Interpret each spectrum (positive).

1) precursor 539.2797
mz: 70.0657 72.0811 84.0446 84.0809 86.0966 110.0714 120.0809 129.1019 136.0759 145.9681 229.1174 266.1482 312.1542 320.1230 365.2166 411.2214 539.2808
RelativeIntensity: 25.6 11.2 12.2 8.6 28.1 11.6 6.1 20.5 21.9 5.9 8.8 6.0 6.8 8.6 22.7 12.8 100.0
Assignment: C22H40N6NaO8+; most likely C22H40N6O8 as [M+Na]+. No structure assigned. (p = 0.81). It comes off at 1.5 min.
Assigned peaks: 539.2808 = C22H40N6NaO8+ precursor; 320.1230 = C13H19N3NaO5+; 266.1482 = C11H21N3NaO3+; 229.1174 = C9H14N6Na+; 136.0759 = C8H10NO+; 129.1019 = C6H13N2O+; 120.0809 = C8H10N+; 110.0714 = C5H8N3+; 86.0966 = C5H12N+; 84.0809 = C5H10N+; 84.0446 = C4H6NO+; 72.0811 = C4H10N+; 70.0657 = C4H8N+

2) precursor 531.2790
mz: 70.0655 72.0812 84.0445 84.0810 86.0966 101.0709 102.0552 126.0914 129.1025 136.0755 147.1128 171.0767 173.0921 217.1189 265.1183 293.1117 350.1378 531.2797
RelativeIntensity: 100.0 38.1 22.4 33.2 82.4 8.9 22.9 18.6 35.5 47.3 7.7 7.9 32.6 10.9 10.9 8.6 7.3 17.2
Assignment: Ion formula probably C22H39N6O9+. This spectrum alone may not be enough to confirm it. (p = 0.57). It comes off at 1.5 min.
Assigned peaks: 531.2797 = C22H39N6O9+ precursor; 265.1183 = C13H17N2O4+; 173.0921 = C7H13N2O3+; 171.0767 = C7H11N2O3+; 147.1128 = C6H15N2O2+; 136.0755 = C8H10NO+; 129.1025 = C6H13N2O+; 126.0914 = C7H12NO+; 102.0552 = C4H8NO2+; 101.0709 = C4H9N2O+; 86.0966 = C5H12N+; 84.0810 = C5H10N+; 84.0445 = C4H6NO+; 72.0812 = C4H10N+; 70.0655 = C4H8N+

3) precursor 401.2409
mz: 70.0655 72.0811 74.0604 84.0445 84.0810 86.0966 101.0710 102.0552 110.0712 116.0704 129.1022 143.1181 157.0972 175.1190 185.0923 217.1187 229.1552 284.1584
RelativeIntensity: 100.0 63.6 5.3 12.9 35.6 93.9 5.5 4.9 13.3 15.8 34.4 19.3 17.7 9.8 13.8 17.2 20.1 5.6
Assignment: C18H33N4O6+; most likely C18H32N4O6 as [M+H]+. No structure assigned. (p = 0.73). It comes off at 1.6 min.
Assigned peaks: 229.1552 = C11H21N2O3+ (C7H12N2O3 lost); 217.1187 = C9H17N2O4+ (C9H16N2O2 lost); 185.0923 = C8H13N2O3+; 175.1190 = C6H15N4O2+; 157.0972 = C7H13N2O2+; 143.1181 = C7H15N2O+; 129.1022 = C6H13N2O+; 116.0704 = C5H10NO2+; 110.0712 = C5H8N3+; 102.0552 = C4H8NO2+; 101.0710 = C4H9N2O+; 86.0966 = C5H12N+; 84.0810 = C5H10N+; 84.0445 = C4H6NO+; 74.0604 = C3H8NO+; 72.0811 = C4H10N+; 70.0655 = C4H8N+

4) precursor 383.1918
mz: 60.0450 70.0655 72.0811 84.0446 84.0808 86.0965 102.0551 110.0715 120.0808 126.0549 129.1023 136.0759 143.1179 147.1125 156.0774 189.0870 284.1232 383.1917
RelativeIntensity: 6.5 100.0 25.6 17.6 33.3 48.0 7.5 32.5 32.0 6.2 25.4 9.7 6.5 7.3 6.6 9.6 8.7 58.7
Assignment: Ion formula probably C15H28N4NaO6+. This ion alone may not settle the call. (p = 0.53). It comes off at 1.6 min.
Assigned peaks: 383.1917 = C15H28N4NaO6+ precursor; 189.0870 = C7H13N2O4+ (C8H15N2NaO2 lost); 156.0774 = C6H10N3O2+; 147.1125 = C6H15N2O2+; 143.1179 = C7H15N2O+; 136.0759 = C8H10NO+; 129.1023 = C6H13N2O+; 126.0549 = C6H8NO2+; 120.0808 = C8H10N+; 110.0715 = C5H8N3+; 102.0551 = C4H8NO2+; 86.0965 = C5H12N+; 84.0808 = C5H10N+; 84.0446 = C4H6NO+; 72.0811 = C4H10N+; 70.0655 = C4H8N+; 60.0450 = C2H6NO+

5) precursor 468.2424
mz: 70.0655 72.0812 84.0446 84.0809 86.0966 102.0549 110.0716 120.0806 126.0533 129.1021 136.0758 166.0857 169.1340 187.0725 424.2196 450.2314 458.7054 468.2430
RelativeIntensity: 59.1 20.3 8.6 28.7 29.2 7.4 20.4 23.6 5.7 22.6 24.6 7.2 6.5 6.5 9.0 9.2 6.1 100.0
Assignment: C19H35N5NaO7+; most likely C19H35N5O7 as [M+Na]+. No structure assigned. This ion alone may not settle the call. (p = 0.73). It comes off at 1.7 min.
Assigned peaks: 468.2430 = C19H35N5NaO7+ precursor; 450.2314 = C19H33N5NaO6+ (H2O lost); 169.1340 = C9H17N2O+; 166.0857 = C9H12NO2+; 136.0758 = C8H10NO+; 129.1021 = C6H13N2O+; 126.0533 = C4H9NNaO2+; 120.0806 = C8H10N+; 110.0716 = C5H8N3+; 102.0549 = C4H8NO2+; 86.0966 = C5H12N+; 84.0809 = C5H10N+; 84.0446 = C4H6NO+; 72.0812 = C4H10N+; 70.0655 = C4H8N+

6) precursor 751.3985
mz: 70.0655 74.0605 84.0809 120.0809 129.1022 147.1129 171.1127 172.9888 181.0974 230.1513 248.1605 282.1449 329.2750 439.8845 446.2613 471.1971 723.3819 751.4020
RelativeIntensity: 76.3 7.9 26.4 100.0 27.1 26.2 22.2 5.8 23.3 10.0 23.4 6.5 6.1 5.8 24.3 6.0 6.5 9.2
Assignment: Ion formula probably C34H55N8O11+. (p = 0.59). It comes off at 1.9 min.
Assigned peaks: 751.4020 = C34H55N8O11+ precursor; 282.1449 = C13H20N3O4+; 248.1605 = C10H22N3O4+; 181.0974 = C9H13N2O2+; 171.1127 = C8H15N2O2+; 147.1129 = C6H15N2O2+; 129.1022 = C6H13N2O+; 120.0809 = C8H10N+; 84.0809 = C5H10N+; 74.0605 = C3H8NO+; 70.0655 = C4H8N+

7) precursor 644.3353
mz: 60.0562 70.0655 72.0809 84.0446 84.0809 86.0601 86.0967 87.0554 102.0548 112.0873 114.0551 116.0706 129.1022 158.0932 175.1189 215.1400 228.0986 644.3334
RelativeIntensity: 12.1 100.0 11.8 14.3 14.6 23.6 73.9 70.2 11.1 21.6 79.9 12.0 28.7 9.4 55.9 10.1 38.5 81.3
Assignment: C26H46N9O10+; most likely C26H45N9O10 as [M+H]+. No structure assigned. (p = 0.75). It comes off at 1.9 min.
Assigned peaks: 644.3334 = C26H46N9O10+ precursor; 215.1400 = C10H19N2O3+; 175.1189 = C6H15N4O2+; 158.0932 = C6H12N3O2+; 129.1022 = C6H13N2O+; 116.0706 = C5H10NO2+; 114.0551 = C5H8NO2+; 112.0873 = C5H10N3+; 102.0548 = C4H8NO2+; 87.0554 = C3H7N2O+; 86.0967 = C5H12N+; 86.0601 = C4H8NO+; 84.0809 = C5H10N+; 84.0446 = C4H6NO+; 72.0809 = C4H10N+; 70.0655 = C4H8N+

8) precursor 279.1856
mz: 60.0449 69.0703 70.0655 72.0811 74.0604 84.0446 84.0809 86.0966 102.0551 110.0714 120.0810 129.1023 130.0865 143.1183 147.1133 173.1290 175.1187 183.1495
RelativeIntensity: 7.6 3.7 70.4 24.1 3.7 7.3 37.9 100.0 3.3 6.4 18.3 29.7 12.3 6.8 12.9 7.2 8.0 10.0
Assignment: Ranked ion formulas (unconfirmed): C19H23N2+ (48% of fragment height). Top candidate: [M+H]+ of C19H22N2. If C19H23N2+: assigned ions: 120.0810 C8H10N+, 86.0966 C5H12N+, 84.0809 C5H10N+, 72.0811 C4H10N+, 70.0655 C4H8N+. It comes off at 1.9 min.

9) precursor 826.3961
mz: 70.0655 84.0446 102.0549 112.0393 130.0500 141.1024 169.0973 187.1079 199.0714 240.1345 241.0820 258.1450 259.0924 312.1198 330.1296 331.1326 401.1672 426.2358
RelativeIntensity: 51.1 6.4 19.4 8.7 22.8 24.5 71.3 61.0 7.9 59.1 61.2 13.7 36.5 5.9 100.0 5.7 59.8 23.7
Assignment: C35H56N9O14+; most likely C35H55N9O14 as [M+H]+. No structure assigned. (p = 0.84). It comes off at 2.3 min.
Structure candidates for C35H55N9O14 [M+H]+, most likely first: CC(=O)NC(CO)C(=O)NC(CCC(=O)O)C(=O)NC(C)C(=O)NC(C)C(=O)N1CCCC1C(=O)NC(C)C(=O)NC(C)C(=O)N1CCCC1C(=O)NC(C)C(=O)O (in silico), p=0.21; other, p=0.79
Assigned peaks: 330.1296 = C13H20N3O7+; 259.0924 = C10H15N2O6+; 258.1450 = C11H20N3O4+; 241.0820 = C10H13N2O5+; 240.1345 = C11H18N3O3+; 199.0714 = C8H11N2O4+; 187.1079 = C8H15N2O3+; 169.0973 = C8H13N2O2+; 141.1024 = C7H13N2O+; 130.0500 = C5H8NO3+; 112.0393 = C5H6NO2+; 102.0549 = C4H8NO2+; 84.0446 = C4H6NO+; 70.0655 = C4H8N+

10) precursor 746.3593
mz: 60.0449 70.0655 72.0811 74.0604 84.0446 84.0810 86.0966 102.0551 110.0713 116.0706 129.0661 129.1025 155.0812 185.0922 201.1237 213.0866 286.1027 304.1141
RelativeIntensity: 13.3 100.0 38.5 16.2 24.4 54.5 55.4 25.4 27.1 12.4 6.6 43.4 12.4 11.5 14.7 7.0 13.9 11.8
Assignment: Fragments with one fitting formula: 129.1025 C6H13N2O+, 129.0661 C5H9N2O2+, 116.0706 C5H10NO2+, 110.0713 C5H8N3+, 102.0551 C4H8NO2+, 86.0966 C5H12N+, 84.0810 C5H10N+, 84.0446 C4H6NO+, 74.0604 C3H8NO+, 72.0811 C4H10N+, 70.0655 C4H8N+, 60.0449 C2H6NO+. Possible markers: 110.0713 (histidine immonium), 86.0966 (leucine or isoleucine immonium), 84.0810 (lysine or pipecolate immonium). It comes off at 2.4 min.

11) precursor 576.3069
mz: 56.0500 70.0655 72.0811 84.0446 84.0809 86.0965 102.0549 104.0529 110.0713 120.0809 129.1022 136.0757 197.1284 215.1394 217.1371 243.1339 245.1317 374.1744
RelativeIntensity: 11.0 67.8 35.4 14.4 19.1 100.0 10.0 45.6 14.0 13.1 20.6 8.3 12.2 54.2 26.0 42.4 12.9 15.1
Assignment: Ion formula probably C25H46N5O8S+. (p = 0.75). It comes off at 3.0 min.
Assigned peaks: 374.1744 = C16H28N3O5S+; 243.1339 = C11H19N2O4+; 217.1371 = C10H21N2OS+; 215.1394 = C10H19N2O3+; 197.1284 = C10H17N2O2+; 136.0757 = C8H10NO+; 129.1022 = C6H13N2O+; 120.0809 = C8H10N+; 110.0713 = C5H8N3+; 104.0529 = C4H10NS+; 102.0549 = C4H8NO2+; 86.0965 = C5H12N+; 84.0809 = C5H10N+; 84.0446 = C4H6NO+; 72.0811 = C4H10N+; 70.0655 = C4H8N+; 56.0500 = C3H6N+

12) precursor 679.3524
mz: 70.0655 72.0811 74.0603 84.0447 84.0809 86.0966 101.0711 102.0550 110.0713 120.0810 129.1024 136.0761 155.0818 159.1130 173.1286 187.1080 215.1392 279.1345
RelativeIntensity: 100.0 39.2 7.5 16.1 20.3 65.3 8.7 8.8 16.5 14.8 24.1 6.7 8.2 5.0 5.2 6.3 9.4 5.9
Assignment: Fragments with one fitting formula: 173.1286 C8H17N2O2+, 159.1130 C7H15N2O2+, 155.0818 C7H11N2O2+, 136.0761 C8H10NO+, 129.1024 C6H13N2O+, 120.0810 C8H10N+, 110.0713 C5H8N3+, 102.0550 C4H8NO2+, 101.0711 C4H9N2O+, 86.0966 C5H12N+, 84.0809 C5H10N+, 84.0447 C4H6NO+, 74.0603 C3H8NO+, 72.0811 C4H10N+, 70.0655 C4H8N+. Possible markers: 110.0713 (histidine immonium), 86.0966 (leucine or isoleucine immonium), 84.0809 (lysine or pipecolate immonium). It comes off at 3.0 min.

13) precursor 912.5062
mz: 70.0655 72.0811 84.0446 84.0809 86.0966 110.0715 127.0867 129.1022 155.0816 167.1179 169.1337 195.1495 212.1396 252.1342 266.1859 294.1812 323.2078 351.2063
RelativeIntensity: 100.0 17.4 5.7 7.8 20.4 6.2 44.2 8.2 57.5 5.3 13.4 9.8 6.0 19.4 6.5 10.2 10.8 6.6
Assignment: Fragments with one fitting formula: 169.1337 C9H17N2O+, 167.1179 C9H15N2O+, 155.0816 C7H11N2O2+, 129.1022 C6H13N2O+, 127.0867 C6H11N2O+, 110.0715 C5H8N3+, 86.0966 C5H12N+, 84.0809 C5H10N+, 84.0446 C4H6NO+, 72.0811 C4H10N+, 70.0655 C4H8N+. Possible markers: 86.0966 (leucine or isoleucine immonium), 70.0655 (proline immonium). It comes off at 3.2 min.

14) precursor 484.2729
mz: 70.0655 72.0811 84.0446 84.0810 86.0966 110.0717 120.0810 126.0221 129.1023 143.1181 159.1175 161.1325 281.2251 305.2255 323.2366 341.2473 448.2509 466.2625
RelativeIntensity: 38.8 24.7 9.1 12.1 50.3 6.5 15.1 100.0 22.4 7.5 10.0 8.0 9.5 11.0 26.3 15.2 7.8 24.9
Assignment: Ion formula probably C25H42NO6S+. (p = 0.57). It comes off at 3.4 min.
Structure candidates, most likely first: CC(CC(=O)NCCS(=O)(=O)O)C1CCC2C3C(O)CC4CC(=O)CCC4(C)C3CCC12C as [M+H]+ (in silico), p=0.07; CC(CC(=O)NCCS(=O)(=O)O)C1CCC2C3C(O)C(O)C4CC(O)CCC4(C)C3CCC12C as [M+H-H2O]+ (in silico), p=0.04; other, p=0.89
Assigned peaks: 466.2625 = C25H40NO5S+ (H2O lost); 448.2509 = C25H38NO4S+ (2 H2O lost); 341.2473 = C23H33O2+ (C2H9NO4S lost); 323.2366 = C23H31O+ (C2H11NO5S lost); 305.2255 = C23H29+ (C2H13NO6S lost); 161.1325 = C12H17+; 159.1175 = C12H15+; 126.0221 = C2H8NO3S+; 120.0810 = C8H10N+; 86.0966 = C5H12N+; 84.0810 = C5H10N+; 84.0446 = C4H6NO+; 72.0811 = C4H10N+; 70.0655 = C4H8N+

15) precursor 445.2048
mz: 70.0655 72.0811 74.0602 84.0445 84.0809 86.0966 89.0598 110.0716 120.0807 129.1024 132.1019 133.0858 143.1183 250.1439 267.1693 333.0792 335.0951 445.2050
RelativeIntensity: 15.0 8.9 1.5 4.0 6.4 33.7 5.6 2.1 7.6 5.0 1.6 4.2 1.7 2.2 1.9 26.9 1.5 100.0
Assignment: Fragments with one fitting formula: 133.0858 C6H13O3+, 129.1024 C6H13N2O+, 120.0807 C8H10N+, 110.0716 C5H8N3+, 89.0598 C4H9O2+, 86.0966 C5H12N+, 84.0809 C5H10N+, 84.0445 C4H6NO+, 72.0811 C4H10N+, 70.0655 C4H8N+. Possible markers: 120.0807 (phenylalanine immonium), 89.0598 (polyethylene glycol unit), 86.0966 (leucine or isoleucine immonium). It comes off at 3.5 min.

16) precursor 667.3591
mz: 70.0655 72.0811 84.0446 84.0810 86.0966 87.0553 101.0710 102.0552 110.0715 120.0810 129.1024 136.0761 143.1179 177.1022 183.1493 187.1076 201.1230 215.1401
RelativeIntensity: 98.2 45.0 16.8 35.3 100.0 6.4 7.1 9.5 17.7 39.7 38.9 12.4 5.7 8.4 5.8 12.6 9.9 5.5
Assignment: Fragments with one fitting formula: 143.1179 C7H15N2O+, 136.0761 C8H10NO+, 129.1024 C6H13N2O+, 120.0810 C8H10N+, 110.0715 C5H8N3+, 102.0552 C4H8NO2+, 101.0710 C4H9N2O+, 87.0553 C3H7N2O+, 86.0966 C5H12N+, 84.0810 C5H10N+, 84.0446 C4H6NO+, 72.0811 C4H10N+, 70.0655 C4H8N+. Possible markers: 120.0810 (phenylalanine immonium), 110.0715 (histidine immonium), 86.0966 (leucine or isoleucine immonium). Ranked ion formulas (unconfirmed): C37H51N2O9+ (92% of fragment height). It comes off at 3.5 min.

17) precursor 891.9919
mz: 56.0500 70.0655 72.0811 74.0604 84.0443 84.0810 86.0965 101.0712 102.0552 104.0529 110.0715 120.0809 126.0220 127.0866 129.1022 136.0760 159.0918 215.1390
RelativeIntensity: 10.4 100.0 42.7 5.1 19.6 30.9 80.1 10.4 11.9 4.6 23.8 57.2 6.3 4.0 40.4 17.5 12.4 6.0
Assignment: Fragments with one fitting formula: 159.0918 C10H11N2+, 136.0760 C8H10NO+, 129.1022 C6H13N2O+, 120.0809 C8H10N+, 110.0715 C5H8N3+, 102.0552 C4H8NO2+, 101.0712 C4H9N2O+, 86.0965 C5H12N+, 84.0810 C5H10N+, 84.0443 C4H6NO+, 74.0604 C3H8NO+, 72.0811 C4H10N+, 70.0655 C4H8N+, 56.0500 C3H6N+. Possible markers: 136.0760 (tyrosine immonium), 120.0809 (phenylalanine immonium), 110.0715 (histidine immonium). It comes off at 3.9 min.

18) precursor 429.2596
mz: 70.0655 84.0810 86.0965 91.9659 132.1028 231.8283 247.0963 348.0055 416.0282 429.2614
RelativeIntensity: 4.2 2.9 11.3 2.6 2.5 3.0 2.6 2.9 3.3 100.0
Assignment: Fragments with one fitting formula: 86.0965 C5H12N+, 84.0810 C5H10N+, 70.0655 C4H8N+. Possible markers: 86.0965 (leucine or isoleucine immonium), 84.0810 (lysine or pipecolate immonium), 70.0655 (proline immonium). Ranked ion formulas (unconfirmed): C21H37N2O7+ (41% of fragment height). It comes off at 4.0 min.

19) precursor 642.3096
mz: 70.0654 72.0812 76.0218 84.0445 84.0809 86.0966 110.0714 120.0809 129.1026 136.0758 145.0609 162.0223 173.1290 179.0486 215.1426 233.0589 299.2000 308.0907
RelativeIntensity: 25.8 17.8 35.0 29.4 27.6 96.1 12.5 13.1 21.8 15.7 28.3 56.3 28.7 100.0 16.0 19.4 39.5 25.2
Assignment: Tentatively prostaglandin A2-S-(R)-glutathione, CCCCCC(O)C=CC1C(SCC(NC(=O)CCC(N)C(=O)O)C(=O)NCC(=O)O)CC(=O)C1CC=CCCCC(=O)O or a related isomer (C30H47N3O10S, [M+H]+). Class: Carboxylic acids and derivatives. (p = 0.51). It comes off at 4.1 min.
Structure candidates for C30H47N3O10S [M+H]+, most likely first: prostaglandin J2-S-(S)-glutathione, CCCCCC(O)C=CC1C(=O)CC(SCC(NC(=O)CCC(N)C(=O)O)C(=O)NCC(=O)O)C1CC=CCCCC(=O)O, p=0.28; prostaglandin A2-S-(R)-glutathione, CCCCCC(O)C=CC1C(SCC(NC(=O)CCC(N)C(=O)O)C(=O)NCC(=O)O)CC(=O)C1CC=CCCCC(=O)O, p=0.20; other, p=0.52
Assigned peaks: 299.2000 = C20H27O2+; 215.1426 = C15H19O+; 173.1290 = C8H17N2O2+; 162.0223 = C5H8NO3S+; 145.0609 = C5H9N2O3+; 136.0758 = C8H10NO+; 129.1026 = C6H13N2O+; 120.0809 = C8H10N+; 110.0714 = C5H8N3+; 86.0966 = C5H12N+; 84.0809 = C5H10N+; 84.0445 = C4H6NO+; 76.0218 = C2H6NS+; 72.0812 = C4H10N+; 70.0654 = C4H8N+

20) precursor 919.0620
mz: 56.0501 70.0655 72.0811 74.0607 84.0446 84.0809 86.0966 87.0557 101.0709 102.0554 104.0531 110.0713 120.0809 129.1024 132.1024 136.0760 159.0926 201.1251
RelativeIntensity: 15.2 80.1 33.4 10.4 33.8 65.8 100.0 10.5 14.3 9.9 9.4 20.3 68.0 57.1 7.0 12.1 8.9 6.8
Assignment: Fragments with one fitting formula: 136.0760 C8H10NO+, 132.1024 C6H14NO2+, 129.1024 C6H13N2O+, 120.0809 C8H10N+, 110.0713 C5H8N3+, 102.0554 C4H8NO2+, 101.0709 C4H9N2O+, 87.0557 C3H7N2O+, 86.0966 C5H12N+, 84.0809 C5H10N+, 84.0446 C4H6NO+, 74.0607 C3H8NO+, 72.0811 C4H10N+, 70.0655 C4H8N+, 56.0501 C3H6N+. Possible markers: 120.0809 (phenylalanine immonium), 110.0713 (histidine immonium), 86.0966 (leucine or isoleucine immonium). It comes off at 4.1 min.

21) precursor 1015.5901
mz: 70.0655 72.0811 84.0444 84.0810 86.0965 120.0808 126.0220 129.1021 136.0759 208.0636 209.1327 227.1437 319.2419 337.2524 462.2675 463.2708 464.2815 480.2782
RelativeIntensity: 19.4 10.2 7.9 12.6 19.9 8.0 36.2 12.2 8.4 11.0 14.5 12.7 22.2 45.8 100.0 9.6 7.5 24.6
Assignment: Fragments with one fitting formula: 136.0759 C8H10NO+, 129.1021 C6H13N2O+, 120.0808 C8H10N+, 86.0965 C5H12N+, 84.0810 C5H10N+, 84.0444 C4H6NO+, 72.0811 C4H10N+, 70.0655 C4H8N+. Possible markers: 86.0965 (leucine or isoleucine immonium), 70.0655 (proline immonium). It comes off at 4.1 min.

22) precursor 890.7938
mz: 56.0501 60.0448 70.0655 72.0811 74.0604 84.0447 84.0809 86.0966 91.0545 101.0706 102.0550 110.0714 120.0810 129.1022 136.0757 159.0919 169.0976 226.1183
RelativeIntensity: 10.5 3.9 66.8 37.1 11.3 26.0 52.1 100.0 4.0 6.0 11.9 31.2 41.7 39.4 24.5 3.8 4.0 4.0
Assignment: Fragments with one fitting formula: 136.0757 C8H10NO+, 129.1022 C6H13N2O+, 120.0810 C8H10N+, 110.0714 C5H8N3+, 102.0550 C4H8NO2+, 101.0706 C4H9N2O+, 86.0966 C5H12N+, 84.0809 C5H10N+, 84.0447 C4H6NO+, 74.0604 C3H8NO+, 72.0811 C4H10N+, 70.0655 C4H8N+, 56.0501 C3H6N+. Possible markers: 136.0757 (tyrosine immonium), 120.0810 (phenylalanine immonium), 110.0714 (histidine immonium). It comes off at 4.2 min.

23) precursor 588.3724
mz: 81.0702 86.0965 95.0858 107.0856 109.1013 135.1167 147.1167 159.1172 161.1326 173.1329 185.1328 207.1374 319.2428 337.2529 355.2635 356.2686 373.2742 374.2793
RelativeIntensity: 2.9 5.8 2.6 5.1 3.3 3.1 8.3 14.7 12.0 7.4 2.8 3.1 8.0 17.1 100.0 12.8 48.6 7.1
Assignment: C30H54NO10+; most likely C30H50O10 as [M+NH4]+. No structure assigned. Much of the strong signal is not assigned to this ion. It comes off at 4.2 min.

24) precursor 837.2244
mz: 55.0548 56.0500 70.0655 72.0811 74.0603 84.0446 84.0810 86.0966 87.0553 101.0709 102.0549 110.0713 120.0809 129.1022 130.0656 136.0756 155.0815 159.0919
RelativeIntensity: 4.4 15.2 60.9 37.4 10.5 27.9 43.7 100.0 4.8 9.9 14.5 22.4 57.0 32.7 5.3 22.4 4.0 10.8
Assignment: Fragments with one fitting formula: 159.0919 C10H11N2+, 136.0756 C8H10NO+, 130.0656 C9H8N+, 129.1022 C6H13N2O+, 120.0809 C8H10N+, 110.0713 C5H8N3+, 102.0549 C4H8NO2+, 101.0709 C4H9N2O+, 86.0966 C5H12N+, 84.0810 C5H10N+, 84.0446 C4H6NO+, 74.0603 C3H8NO+, 72.0811 C4H10N+, 70.0655 C4H8N+, 56.0500 C3H6N+. Possible markers: 136.0756 (tyrosine immonium), 120.0809 (phenylalanine immonium), 110.0713 (histidine immonium). It comes off at 4.2 min.

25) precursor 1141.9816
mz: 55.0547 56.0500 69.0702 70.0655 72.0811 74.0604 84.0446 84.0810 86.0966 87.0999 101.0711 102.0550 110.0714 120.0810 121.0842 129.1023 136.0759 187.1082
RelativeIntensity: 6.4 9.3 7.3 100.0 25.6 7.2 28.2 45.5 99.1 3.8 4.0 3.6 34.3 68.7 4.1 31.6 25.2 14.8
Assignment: Fragments with one fitting formula: 136.0759 C8H10NO+, 129.1023 C6H13N2O+, 120.0810 C8H10N+, 110.0714 C5H8N3+, 86.0966 C5H12N+, 84.0810 C5H10N+, 84.0446 C4H6NO+, 74.0604 C3H8NO+, 72.0811 C4H10N+, 70.0655 C4H8N+, 69.0702 C5H9+, 56.0500 C3H6N+, 55.0547 C4H7+. Possible markers: 136.0759 (tyrosine immonium), 120.0810 (phenylalanine immonium), 110.0714 (histidine immonium). It comes off at 4.2 min.
